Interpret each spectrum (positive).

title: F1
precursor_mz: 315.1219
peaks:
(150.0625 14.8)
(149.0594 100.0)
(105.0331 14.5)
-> [M+H]+ of C18H18O5; best candidate, uncertain: Diethylene glycol dibenzoate, O=C(OCCOCCOC(=O)c1ccccc1)c1ccccc1. Estimated probability 0.62. Retention time: 5.3 min.
Annotated peaks: 149.0594 C9H9O2+; 105.0331 C7H5O+
Structure candidates for C18H18O5 [M+H]+, most likely first: Diethylene glycol dibenzoate, O=C(OCCOCCOC(=O)c1ccccc1)c1ccccc1 0.62; something else 0.38

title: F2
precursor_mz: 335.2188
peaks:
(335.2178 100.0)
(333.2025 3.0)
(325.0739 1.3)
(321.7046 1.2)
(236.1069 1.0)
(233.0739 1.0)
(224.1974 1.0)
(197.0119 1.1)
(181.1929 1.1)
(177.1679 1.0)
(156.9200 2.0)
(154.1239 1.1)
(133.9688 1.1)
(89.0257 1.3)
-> Best ion formula, uncertain: C18H32NaO4+. A better scan would help confirm this. Retention time: 5.1 min.

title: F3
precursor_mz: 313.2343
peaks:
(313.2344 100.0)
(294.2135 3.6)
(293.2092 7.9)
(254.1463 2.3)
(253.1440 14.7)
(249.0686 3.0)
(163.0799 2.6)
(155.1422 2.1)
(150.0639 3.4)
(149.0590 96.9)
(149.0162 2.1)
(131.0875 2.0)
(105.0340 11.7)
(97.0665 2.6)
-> Best ion formula, uncertain: C16H34NaO4+. This ion alone may not settle the call. Retention time: 5.6 min.

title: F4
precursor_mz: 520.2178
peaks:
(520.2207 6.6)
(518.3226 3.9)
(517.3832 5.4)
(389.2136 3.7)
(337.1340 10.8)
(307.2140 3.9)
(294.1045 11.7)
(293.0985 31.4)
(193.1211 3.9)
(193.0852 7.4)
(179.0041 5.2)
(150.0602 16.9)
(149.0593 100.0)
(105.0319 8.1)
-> Best ion formula, uncertain: C26H34NO10+. A better scan would help confirm this. Estimated probability 0.79. Retention time: 5.4 min.
Annotated peaks: 520.2207 C26H34NO10+ precursor; 193.0852 C11H13O3+; 149.0593 C9H9O2+

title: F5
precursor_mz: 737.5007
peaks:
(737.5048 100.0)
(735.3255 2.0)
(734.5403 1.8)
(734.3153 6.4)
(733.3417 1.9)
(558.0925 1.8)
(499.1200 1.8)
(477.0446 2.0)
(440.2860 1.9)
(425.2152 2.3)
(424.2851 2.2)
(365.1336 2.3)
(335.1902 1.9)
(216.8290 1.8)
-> The ion is C36H74NaO13+. This ion alone may not settle the call. Retention time: 5.5 min.

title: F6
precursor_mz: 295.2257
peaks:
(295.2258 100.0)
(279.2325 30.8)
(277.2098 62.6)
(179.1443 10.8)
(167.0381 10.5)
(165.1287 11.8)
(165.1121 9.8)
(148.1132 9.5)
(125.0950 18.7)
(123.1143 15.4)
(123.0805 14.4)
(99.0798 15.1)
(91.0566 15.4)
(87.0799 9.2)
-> The ion is C18H31O3+. Retention time: 5.2 min.

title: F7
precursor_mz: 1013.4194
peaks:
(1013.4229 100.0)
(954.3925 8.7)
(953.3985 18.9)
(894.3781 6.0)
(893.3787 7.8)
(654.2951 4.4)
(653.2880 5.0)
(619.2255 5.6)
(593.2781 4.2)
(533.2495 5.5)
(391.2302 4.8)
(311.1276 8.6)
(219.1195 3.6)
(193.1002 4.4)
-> Best ion formula, uncertain: C46H70NaO23+. A better scan would help confirm this. Estimated probability 0.81. Retention time: 5.2 min.
Annotated peaks: 1013.4229 C46H70NaO23+ precursor; 953.3985 C44H66NaO21+ (loss of C2H4O2); 653.2880 C25H49O19+; 311.1276 C19H19O4+; 193.1002 C15H13+

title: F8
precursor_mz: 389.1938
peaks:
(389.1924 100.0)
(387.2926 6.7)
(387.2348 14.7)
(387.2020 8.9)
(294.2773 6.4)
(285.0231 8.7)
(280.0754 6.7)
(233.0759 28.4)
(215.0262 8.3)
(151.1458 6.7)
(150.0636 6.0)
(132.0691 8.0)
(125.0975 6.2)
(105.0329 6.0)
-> Best ion formula, uncertain: C20H30NaO6+. A better scan would help confirm this. Retention time: 5.4 min.

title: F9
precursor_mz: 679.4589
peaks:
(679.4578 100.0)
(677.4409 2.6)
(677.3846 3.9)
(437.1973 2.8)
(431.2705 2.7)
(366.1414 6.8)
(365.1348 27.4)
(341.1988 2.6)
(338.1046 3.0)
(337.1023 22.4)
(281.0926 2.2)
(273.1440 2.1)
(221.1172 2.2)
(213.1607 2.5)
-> Best ion formula, uncertain: C33H68NaO12+. This ion alone may not settle the call. Retention time: 5.2 min.

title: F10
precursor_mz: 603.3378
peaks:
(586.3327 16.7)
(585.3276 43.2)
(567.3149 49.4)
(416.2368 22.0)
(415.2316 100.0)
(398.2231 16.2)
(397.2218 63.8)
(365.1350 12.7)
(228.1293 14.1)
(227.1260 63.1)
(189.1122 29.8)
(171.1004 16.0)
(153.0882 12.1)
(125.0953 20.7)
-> Best ion formula, uncertain: C30H51O12+. Retention time: 5.1 min.
Annotated peaks: 585.3276 C30H49O11+ (loss of H2O); 567.3149 C30H47O10+ (loss of 2 H2O); 415.2316 C21H35O8+; 397.2218 C21H33O7+; 189.1122 C9H17O4+; 171.1004 C9H15O3+; 125.0953 C8H13O+

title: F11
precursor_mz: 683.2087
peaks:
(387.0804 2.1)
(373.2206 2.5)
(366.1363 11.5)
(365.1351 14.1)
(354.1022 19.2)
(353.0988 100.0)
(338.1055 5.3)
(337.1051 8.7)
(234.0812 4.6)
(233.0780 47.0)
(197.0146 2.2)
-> Best ion formula, uncertain: C36H36NaO12+. A better scan would help confirm this. Estimated probability 0.81. Retention time: 5.4 min.
Annotated peaks: 365.1351 C20H22NaO5+; 353.0988 C18H18NaO6+; 233.0780 C11H14NaO4+

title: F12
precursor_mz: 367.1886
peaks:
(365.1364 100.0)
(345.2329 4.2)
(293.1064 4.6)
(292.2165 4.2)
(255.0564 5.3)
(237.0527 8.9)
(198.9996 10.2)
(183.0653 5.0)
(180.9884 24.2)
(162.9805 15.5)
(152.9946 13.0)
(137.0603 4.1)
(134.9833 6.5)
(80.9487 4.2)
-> Best ion formula, uncertain: C16H32O7P+. A better scan would help confirm this. Retention time: 5.0 min.

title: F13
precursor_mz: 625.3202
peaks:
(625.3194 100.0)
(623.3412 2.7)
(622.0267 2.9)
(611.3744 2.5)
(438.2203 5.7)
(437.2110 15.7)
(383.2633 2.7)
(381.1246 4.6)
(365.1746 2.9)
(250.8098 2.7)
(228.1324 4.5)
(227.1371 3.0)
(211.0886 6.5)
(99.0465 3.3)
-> Best ion formula, uncertain: C30H50NaO12+. A better scan would help confirm this. Retention time: 5.1 min.

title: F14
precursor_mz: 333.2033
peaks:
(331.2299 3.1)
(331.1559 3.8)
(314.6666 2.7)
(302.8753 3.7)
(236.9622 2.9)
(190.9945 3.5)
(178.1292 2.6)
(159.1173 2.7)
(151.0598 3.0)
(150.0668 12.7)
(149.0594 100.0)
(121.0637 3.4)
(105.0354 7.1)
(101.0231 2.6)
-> Ion C18H30NaO4+, likely [M+Na]+ of C18H30O4; structure open. This ion alone may not settle the call. Estimated probability 0.75. Retention time: 5.5 min.
Annotated peaks: 150.0668 C9H10O2+•; 149.0594 C9H9O2+

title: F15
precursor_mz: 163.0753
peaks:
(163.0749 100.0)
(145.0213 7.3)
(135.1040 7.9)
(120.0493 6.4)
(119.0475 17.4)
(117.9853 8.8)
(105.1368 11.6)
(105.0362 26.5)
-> The ion is C10H11O2+. A better scan would help confirm this. Retention time: 5.6 min.

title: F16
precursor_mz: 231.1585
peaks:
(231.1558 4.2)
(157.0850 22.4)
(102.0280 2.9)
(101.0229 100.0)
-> Likely Dibutyl succinate, CCCCOC(=O)CCC(=O)OCCCC (C12H22O4, [M+H]+). Class: Fatty Acyls. Estimated probability 0.82. Retention time: 5.5 min.
Annotated peaks: 157.0850 C8H13O3+ (piece *C(=O)CCC(=O)OCCCC); 101.0229 C4H5O3+
Structure candidates for C12H22O4 [M+H]+, most likely first: Dibutyl succinate, CCCCOC(=O)CCC(=O)OCCCC 0.82; something else 0.18

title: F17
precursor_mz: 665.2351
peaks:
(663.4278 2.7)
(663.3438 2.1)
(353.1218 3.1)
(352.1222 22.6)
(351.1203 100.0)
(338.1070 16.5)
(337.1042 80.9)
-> Ranked ion formulas (unconfirmed): C37H38NaO10+ (91% of fragment height). Retention time: 5.6 min.

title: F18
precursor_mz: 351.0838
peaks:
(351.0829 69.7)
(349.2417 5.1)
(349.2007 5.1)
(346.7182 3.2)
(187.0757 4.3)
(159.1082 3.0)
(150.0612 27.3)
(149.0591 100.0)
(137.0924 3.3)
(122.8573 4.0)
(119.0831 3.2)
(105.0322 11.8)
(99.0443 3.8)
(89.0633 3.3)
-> Best ion formula, uncertain: C18H16NaO6+. A better scan would help confirm this. Estimated probability 0.79. Retention time: 5.3 min.
Annotated peaks: 351.0829 C18H16NaO6+ precursor; 187.0757 C12H11O2+; 149.0591 C9H9O2+

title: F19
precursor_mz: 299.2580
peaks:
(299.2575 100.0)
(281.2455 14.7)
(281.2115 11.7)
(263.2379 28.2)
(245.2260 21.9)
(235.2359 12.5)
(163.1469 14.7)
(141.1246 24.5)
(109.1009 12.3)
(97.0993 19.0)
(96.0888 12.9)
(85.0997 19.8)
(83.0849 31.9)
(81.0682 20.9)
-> The ion is C18H35O3+. Retention time: 5.5 min.

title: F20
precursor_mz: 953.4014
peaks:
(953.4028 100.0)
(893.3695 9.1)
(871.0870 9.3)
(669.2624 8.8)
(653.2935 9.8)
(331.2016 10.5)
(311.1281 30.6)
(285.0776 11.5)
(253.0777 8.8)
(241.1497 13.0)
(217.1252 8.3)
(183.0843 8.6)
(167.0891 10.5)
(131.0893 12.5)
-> Best ion formula, uncertain: C44H66NaO21+. A better scan would help confirm this. Retention time: 5.2 min.

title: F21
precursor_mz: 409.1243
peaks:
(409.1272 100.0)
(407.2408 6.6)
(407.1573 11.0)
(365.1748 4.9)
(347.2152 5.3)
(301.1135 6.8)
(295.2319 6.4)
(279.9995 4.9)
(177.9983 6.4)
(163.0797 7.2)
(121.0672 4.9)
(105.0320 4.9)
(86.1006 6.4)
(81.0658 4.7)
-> Best ion formula, uncertain: C21H22NaO7+. A better scan would help confirm this. Retention time: 5.6 min.

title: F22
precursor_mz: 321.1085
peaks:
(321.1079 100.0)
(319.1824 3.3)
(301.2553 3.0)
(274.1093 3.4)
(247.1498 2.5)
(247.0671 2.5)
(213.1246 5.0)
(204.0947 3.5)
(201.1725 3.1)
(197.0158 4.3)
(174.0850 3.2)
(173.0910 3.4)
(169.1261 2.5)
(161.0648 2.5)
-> Best ion formula, uncertain: C18H18NaO4+. A better scan would help confirm this. Retention time: 5.2 min.

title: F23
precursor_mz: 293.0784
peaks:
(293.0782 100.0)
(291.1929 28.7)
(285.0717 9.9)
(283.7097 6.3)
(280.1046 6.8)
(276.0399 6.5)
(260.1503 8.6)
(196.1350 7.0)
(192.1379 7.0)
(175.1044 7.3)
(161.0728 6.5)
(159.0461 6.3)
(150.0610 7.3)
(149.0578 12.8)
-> Best ion formula, uncertain: C16H14NaO4+. A better scan would help confirm this. Retention time: 5.4 min.

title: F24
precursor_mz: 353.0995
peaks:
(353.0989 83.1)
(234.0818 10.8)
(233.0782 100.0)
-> Best ion formula, uncertain: C18H18NaO6+. Estimated probability 0.62. Retention time: 5.4 min.
Annotated peaks: 353.0989 C18H18NaO6+ precursor; 233.0782 C11H14NaO4+

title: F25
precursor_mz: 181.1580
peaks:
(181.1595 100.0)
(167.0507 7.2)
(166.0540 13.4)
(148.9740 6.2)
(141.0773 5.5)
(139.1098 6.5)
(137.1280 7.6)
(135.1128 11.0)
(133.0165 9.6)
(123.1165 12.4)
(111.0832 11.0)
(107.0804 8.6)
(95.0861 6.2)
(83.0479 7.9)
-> Best ion formula, uncertain: C12H21O+. A better scan would help confirm this. Retention time: 5.1 min.

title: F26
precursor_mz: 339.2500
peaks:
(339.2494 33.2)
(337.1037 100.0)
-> Best ion formula, uncertain: C18H36NaO4+. A better scan would help confirm this. Some main peaks are unassigned, so the spectrum may be mixed. Retention time: 5.5 min.

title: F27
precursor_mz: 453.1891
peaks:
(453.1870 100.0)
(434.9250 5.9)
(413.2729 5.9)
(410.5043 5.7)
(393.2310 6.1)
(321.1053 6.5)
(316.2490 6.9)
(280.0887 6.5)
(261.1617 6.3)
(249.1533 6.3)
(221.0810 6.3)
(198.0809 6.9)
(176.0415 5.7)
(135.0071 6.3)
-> Best ion formula, uncertain: C24H30NaO7+. This ion alone may not settle the call. Retention time: 5.1 min.

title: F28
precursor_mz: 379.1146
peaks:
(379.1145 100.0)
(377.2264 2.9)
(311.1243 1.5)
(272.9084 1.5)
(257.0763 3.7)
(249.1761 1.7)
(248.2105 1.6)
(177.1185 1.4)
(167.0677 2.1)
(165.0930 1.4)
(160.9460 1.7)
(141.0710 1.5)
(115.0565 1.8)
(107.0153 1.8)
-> Best ion formula, uncertain: C20H20NaO6+. Retention time: 5.2 min.

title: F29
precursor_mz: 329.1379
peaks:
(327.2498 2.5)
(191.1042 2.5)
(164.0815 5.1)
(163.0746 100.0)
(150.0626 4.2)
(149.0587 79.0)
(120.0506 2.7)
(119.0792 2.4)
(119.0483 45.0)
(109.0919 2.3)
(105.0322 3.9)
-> [M+H]+ of C19H20O5; best candidate, uncertain: 2-(2-benzoyloxyethoxy)ethyl 4-methylbenzoate, Cc1ccc(C(=O)OCCOCCOC(=O)c2ccccc2)cc1. Class: Benzene and substituted derivatives. Estimated probability 0.61. Retention time: 5.6 min.
Annotated peaks: 163.0746 C10H11O2+; 149.0587 C9H9O2+; 119.0483 C8H7O+
Structure candidates for C19H20O5 [M+H]+, most likely first: 2-(2-benzoyloxyethoxy)ethyl 4-methylbenzoate, Cc1ccc(C(=O)OCCOCCOC(=O)c2ccccc2)cc1 0.61; something else 0.39

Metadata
Species: Homo sapiens
MS platform: maXis
Preparation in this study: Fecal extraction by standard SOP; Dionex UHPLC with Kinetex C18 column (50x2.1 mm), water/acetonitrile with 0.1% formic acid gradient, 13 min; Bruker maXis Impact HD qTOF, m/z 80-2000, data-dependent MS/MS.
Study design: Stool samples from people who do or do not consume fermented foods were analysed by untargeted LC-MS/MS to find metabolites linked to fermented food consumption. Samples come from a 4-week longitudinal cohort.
Material: feces
Project: Danone fermentation study
